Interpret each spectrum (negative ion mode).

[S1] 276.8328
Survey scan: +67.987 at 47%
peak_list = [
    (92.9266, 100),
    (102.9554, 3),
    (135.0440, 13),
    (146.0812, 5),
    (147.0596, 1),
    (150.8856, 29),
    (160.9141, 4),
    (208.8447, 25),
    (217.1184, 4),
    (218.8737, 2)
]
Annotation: Reads as inorganic or metal-containing ion. Confidence 0.80. Elutes at 0.9 min. CE 21.5.

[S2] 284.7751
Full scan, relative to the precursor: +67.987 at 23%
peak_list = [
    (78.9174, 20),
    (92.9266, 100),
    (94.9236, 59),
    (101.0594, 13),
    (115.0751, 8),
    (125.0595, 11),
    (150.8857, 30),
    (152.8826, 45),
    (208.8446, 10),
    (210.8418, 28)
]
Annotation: Reads as inorganic or metal-containing ion. Confidence 0.80. Elutes at 1.0 min. CE 21.5.

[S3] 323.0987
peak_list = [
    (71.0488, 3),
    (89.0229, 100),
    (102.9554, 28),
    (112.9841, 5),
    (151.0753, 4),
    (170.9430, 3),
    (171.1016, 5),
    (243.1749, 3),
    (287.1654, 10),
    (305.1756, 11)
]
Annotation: Ion formula probably C12H19O10-. The spectrum may be mixed. Elutes at 1.0 min. CE 21.5.

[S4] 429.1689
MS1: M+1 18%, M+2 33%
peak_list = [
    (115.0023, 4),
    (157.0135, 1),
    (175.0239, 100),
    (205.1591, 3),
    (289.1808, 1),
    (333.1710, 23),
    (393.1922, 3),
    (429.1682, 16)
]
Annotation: C21H30ClO7-; most likely C21H30O7 as [M+Cl]-. No structure assigned. Confidence 0.76. Elutes at 1.0 min. CE 21.5.
Structure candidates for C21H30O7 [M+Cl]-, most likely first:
  CC(C)(C)c1cc(COC2=C(O)C(=O)OC2C(O)CO)cc(C(C)(C)C)c1O (in silico): 0.16
  not listed: 0.84
Peaks:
  175.0239 = C6H7O6-
  333.1710 = C19H25O5-
  429.1682 = precursor

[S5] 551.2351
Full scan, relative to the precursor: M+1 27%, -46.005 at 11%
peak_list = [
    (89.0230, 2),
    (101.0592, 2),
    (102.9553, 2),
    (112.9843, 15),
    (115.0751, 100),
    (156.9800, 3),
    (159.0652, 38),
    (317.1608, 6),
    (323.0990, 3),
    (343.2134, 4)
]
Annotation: Ion formula probably C24H39O14-. Another ion of the same compound would help confirm this. Elutes at 1.0 min. CE 21.5.

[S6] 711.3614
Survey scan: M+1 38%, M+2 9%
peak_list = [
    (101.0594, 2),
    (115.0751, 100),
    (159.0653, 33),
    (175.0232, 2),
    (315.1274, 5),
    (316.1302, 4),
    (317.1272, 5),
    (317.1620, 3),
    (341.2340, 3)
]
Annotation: Tentative formulas, best first: C37H51N4O10- (score 0.13, explains 100%). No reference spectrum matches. Elutes at 1.1 min. CE 21.5.

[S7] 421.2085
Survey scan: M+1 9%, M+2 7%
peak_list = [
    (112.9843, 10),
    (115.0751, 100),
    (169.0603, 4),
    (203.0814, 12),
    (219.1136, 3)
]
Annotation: Ion formula probably C19H33O10-. Elutes at 1.1 min. CE 21.5.

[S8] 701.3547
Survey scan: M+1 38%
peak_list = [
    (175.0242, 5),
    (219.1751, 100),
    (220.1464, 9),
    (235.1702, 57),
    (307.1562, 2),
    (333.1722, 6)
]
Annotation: Ion formula probably C36H52F3O10-. Another ion of the same compound would help confirm this. Confidence 0.68. Elutes at 1.1 min. CE 21.5.
Peaks:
  175.0242 = C6H7O6-
  219.1751 = C15H23O-
  235.1702 = C15H23O2-

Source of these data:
Species: Solanum lycopersicum
MS platform: Thermo Q Exactive Plus Orbitrap
Study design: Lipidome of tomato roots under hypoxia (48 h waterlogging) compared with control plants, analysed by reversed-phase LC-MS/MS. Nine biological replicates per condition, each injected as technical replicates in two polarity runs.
Material: roots
Treatment: hypoxia (48 h waterlogging)
Strain: Moneymaker
Method: C30 reversed phase, negative mode
Extract: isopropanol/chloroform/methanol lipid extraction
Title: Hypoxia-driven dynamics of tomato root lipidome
